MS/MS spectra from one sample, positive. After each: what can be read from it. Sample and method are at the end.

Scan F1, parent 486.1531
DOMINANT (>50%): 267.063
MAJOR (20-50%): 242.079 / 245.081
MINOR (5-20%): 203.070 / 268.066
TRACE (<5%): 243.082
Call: Tentative composition C26H25NNaO7+. Estimated probability 0.50. Retention 3.8 min.

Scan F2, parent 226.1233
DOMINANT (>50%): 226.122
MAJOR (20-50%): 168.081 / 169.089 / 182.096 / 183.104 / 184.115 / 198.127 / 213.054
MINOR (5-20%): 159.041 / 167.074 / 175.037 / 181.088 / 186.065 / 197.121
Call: Precursor loses CO to 198.127. Fragment formulas: 198.127 C14H16N+, 182.096 C13H12N+, 168.081 C12H10N+. Composition C15H16NO+; not identified further. Retention 4.4 min.

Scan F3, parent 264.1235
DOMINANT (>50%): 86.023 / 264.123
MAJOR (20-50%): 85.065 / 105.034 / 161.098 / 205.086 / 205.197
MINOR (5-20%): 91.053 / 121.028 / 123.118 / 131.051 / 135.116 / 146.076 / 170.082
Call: Ion C14H18NO4+, likely [M+H]+ of C14H17NO4; structure open. Estimated probability 0.71. Retention 4.8 min.

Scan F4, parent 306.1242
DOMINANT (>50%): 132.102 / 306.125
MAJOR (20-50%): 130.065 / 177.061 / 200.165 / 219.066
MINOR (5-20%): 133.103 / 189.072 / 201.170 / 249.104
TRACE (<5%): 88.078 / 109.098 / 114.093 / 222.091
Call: Fragments with one fitting formula: 130.065 C9H8N+. Possible markers: 130.065 (indole methylene). No formula scored well. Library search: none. Retention 3.2 min.

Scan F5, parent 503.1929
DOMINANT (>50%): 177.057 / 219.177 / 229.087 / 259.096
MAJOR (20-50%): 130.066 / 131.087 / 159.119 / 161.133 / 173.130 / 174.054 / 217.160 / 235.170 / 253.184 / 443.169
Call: Tentative composition C26H31O10+. This scan alone may not settle the call. Retention 3.3 min.

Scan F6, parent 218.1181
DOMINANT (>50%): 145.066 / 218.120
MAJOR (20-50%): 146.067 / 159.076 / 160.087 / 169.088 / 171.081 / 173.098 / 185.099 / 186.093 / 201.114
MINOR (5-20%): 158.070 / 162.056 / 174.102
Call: Precursor loses C4H8 to 162.056. Fragments with one fitting formula: 160.087 C9H10N3+. No formula scored well. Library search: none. Retention 4.4 min.

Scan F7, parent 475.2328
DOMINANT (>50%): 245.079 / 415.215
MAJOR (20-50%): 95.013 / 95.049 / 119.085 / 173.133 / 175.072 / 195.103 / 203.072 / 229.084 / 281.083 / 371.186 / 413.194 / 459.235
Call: Tentative composition C26H35O8+. This scan alone may not settle the call. Retention 5.0 min.

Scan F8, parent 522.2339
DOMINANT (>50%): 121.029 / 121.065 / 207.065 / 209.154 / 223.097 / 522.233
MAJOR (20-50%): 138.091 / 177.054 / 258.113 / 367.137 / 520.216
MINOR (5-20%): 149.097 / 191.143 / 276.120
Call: Fragments with one fitting formula: 121.065 C8H9O+. No formula scored well. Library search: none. Retention 2.1 min.

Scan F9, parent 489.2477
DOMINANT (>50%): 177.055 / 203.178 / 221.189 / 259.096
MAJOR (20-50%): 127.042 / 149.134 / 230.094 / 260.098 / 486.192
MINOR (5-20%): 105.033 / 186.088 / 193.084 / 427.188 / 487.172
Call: Tentative composition C27H37O8+. This scan alone may not settle the call. Retention 3.4 min.

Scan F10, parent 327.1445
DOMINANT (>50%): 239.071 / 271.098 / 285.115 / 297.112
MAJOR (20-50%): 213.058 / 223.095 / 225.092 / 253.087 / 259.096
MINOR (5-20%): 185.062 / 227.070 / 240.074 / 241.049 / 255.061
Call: Likely metal adduct ion. Estimated probability 0.55. Retention 3.9 min.

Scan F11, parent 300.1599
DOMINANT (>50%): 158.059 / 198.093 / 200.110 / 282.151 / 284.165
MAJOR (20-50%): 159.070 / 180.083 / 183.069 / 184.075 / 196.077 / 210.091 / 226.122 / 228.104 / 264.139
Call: Precursor loses 2 H2O to 264.139. Composition C18H22NO3+; not identified further. Retention 3.8 min.

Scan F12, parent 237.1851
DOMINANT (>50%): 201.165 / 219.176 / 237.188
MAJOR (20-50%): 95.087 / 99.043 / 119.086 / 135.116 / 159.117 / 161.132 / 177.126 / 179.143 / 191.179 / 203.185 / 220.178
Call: Precursor loses 2 H2O to 201.165, CH2O2 to 191.179. Fragments with one fitting formula: 119.086 C9H11+. No formula scored well. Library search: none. Retention 4.5 min.

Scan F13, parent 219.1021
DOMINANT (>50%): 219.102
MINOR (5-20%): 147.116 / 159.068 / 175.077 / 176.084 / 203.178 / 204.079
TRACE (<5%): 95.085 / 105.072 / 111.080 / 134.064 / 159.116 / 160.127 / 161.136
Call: Tentative composition C13H15O3+. This scan alone may not settle the call. Retention 4.9 min.

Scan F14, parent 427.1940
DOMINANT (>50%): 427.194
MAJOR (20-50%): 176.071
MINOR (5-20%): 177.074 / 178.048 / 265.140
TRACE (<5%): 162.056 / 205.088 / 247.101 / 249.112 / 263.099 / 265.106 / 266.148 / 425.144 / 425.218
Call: Precursor loses C6H10O5 to 265.140. Tentative composition C19H32NaO9+. This ion alone may not settle the call. Retention 2.2 min.

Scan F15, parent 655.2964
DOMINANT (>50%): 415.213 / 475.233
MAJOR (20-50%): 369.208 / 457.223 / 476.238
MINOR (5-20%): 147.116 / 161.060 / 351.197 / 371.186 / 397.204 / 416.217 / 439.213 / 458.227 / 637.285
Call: Precursor loses H2O to 637.285, C6H12O6 to 475.233. No formula scored well. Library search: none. Retention 4.1 min.

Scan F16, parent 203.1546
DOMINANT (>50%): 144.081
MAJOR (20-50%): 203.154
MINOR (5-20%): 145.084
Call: Precursor loses C3H9N to 144.081. Composition C13H19N2+; not identified further. Likely class: Indoles and derivatives. This scan alone may not settle the call. Estimated probability 0.97. Retention 1.4 min.

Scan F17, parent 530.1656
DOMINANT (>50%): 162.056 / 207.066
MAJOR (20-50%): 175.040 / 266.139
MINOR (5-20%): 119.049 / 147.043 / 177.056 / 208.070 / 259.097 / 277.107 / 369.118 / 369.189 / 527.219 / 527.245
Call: Ion C26H28NO11+, likely [M+H]+ of C26H27NO11; structure open. This scan alone may not settle the call. Estimated probability 0.91. Retention 3.3 min.

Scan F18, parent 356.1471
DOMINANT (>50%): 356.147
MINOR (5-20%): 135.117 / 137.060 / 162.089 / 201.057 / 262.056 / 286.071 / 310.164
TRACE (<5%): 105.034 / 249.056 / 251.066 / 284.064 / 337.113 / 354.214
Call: Fragments with one fitting formula: 137.060 C8H9O2+, 135.117 C10H15+. No formula scored well. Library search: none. Retention 2.6 min.

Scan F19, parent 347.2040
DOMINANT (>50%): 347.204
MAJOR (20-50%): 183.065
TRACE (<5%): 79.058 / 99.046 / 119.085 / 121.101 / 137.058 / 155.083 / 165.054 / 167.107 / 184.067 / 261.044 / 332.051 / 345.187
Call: Fragments with one fitting formula: 167.107 C10H15O2+, 121.101 C9H13+, 119.085 C9H11+. No formula scored well. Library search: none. Retention 2.2 min.

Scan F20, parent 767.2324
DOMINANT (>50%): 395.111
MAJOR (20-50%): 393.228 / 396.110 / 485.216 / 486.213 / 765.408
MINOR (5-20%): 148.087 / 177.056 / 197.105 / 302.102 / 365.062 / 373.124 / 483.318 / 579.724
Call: Peaks explained: 395.111 C20H20NaO7+, 373.124 C27H17O2+. Tentative composition C40H40NaO14+. Retention 4.9 min.

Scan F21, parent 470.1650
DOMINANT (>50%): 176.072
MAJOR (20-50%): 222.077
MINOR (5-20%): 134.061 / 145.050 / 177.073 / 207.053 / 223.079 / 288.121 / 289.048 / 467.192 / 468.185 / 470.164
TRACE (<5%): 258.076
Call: Tentative composition C21H28NO11+. Estimated probability 0.68. Retention 1.8 min.

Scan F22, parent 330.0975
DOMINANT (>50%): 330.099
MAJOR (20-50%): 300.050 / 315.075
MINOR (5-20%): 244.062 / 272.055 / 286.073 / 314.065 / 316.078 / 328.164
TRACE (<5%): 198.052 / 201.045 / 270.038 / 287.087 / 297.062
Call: Main product ions: 300.050 C15H10NO6+, 272.055 C14H10NO5+. Ion C17H16NO6+, likely [M+H]+ of C17H15NO6; structure open. Retention 3.2 min.

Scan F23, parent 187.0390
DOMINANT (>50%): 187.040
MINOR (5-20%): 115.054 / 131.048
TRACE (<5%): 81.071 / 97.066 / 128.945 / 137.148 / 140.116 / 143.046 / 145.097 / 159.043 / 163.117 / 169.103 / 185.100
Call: Assigned ions: 131.048 C9H7O+, 115.054 C9H7+. [M+H]+ of C11H6O3; a weak lead is angelicin, O=c1ccc2ccc3occc3c2o1 or something close to it. Retention 3.6 min.

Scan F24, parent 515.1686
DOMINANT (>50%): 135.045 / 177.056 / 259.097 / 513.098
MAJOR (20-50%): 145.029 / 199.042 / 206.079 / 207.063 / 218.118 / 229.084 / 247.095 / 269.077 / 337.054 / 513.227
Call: Tentative composition C28H28NaO8+. This scan alone may not settle the call. Retention 3.1 min.

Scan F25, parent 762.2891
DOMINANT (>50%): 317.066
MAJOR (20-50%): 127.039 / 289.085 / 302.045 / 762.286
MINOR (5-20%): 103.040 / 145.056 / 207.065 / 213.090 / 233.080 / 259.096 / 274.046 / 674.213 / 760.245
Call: Fragments with one fitting formula: 127.039 C6H7O3+, 103.040 C4H7O3+. No formula scored well. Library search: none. Retention 3.3 min.

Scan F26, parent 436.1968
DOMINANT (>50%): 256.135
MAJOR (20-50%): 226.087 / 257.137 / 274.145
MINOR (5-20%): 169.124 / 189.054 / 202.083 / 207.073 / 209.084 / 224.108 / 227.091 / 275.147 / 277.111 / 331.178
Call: Precursor loses C6H10O5 to 274.145. Fragments: 274.145 C16H20NO3+, 226.087 C14H12NO2+. Ion C22H30NO8+, likely [M+H]+ of C22H29NO8; structure open. Retention 3.4 min.

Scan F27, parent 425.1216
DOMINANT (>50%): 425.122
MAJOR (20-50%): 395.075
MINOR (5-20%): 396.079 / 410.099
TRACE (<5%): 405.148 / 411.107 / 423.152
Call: [M+Na]+ of C21H22O8, probably Nobiletin, COc1ccc(-c2cc(=O)c3c(OC)c(OC)c(OC)c(OC)c3o2)cc1OC. Likely class: Flavonoids. Estimated probability 0.71. Retention 5.3 min.
Candidates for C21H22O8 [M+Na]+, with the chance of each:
Nobiletin, COc1ccc(-c2cc(=O)c3c(OC)c(OC)c(OC)c(OC)c3o2)cc1OC: 0.71
not listed: 0.29

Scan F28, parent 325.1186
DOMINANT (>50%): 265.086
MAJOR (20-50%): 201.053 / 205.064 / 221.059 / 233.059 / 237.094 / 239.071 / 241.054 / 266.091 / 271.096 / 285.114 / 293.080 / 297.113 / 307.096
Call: Formula candidates: C18H17N2O4+ (56% of fragment height). The first would be C18H16N2O4 as [M+H]+. If C18H17N2O4+: fragments: 265.086 C17H13O3+, 239.071 C15H11O3+. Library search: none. Retention 3.5 min.

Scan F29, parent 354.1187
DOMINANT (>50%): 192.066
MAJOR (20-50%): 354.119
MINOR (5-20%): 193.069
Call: Precursor loses C6H10O5 to 192.066. Ion C16H20NO8+, likely [M+H]+ of C16H19NO8; structure open. Estimated probability 0.77. Retention 2.0 min.

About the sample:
Source: Citrus sinensis
Acquired on: maXis 4G
Preparation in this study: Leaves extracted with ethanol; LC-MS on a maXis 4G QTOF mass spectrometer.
Method: maXis 4G LC-MS
Material: leaf
Extract: ethanol
Study: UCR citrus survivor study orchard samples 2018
